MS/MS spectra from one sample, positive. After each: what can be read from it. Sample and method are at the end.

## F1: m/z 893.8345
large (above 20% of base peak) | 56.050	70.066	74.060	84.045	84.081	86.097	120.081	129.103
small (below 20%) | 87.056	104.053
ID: No formula scored well. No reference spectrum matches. Retention 4.1 min.

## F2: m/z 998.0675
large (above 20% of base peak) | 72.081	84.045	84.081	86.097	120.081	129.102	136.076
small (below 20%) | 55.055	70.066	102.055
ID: No formula scored well. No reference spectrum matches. Retention 4.3 min.

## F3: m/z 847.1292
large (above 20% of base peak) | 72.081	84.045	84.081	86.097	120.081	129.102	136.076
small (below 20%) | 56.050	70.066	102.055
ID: No formula scored well. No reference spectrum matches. Retention 4.4 min.

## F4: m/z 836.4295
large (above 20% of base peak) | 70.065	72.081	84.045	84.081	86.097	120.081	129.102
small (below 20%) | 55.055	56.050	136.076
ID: No formula scored well. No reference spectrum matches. Retention 4.9 min.

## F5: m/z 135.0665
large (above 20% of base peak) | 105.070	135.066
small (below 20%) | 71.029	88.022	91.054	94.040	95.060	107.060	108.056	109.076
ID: Ion formula probably C6H7N4+. Retention 5.0 min.

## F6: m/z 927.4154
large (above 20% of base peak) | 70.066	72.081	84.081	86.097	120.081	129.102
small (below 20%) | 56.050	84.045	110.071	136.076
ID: No formula scored well. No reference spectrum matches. Retention 5.1 min.

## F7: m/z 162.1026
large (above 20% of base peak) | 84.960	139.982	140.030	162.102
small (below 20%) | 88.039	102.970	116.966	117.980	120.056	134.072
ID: Reads as inorganic or metal-containing ion. This scan alone may not settle the call. Estimated probability 0.78. Retention 5.2 min.

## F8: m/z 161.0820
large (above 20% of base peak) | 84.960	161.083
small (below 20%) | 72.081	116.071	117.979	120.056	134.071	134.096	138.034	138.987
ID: Ion formula probably C8H9N4+. Retention 5.2 min.

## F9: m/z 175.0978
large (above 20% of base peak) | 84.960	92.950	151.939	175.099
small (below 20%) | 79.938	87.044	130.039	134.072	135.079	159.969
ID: The ion is C9H11N4+. This ion alone may not settle the call. Retention 5.4 min.

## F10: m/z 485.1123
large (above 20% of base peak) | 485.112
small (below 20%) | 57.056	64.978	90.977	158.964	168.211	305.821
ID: The ion is C23H21F3N2NaO3S+. This ion alone may not settle the call. Retention 7.5 min.

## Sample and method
This injection: blank injection
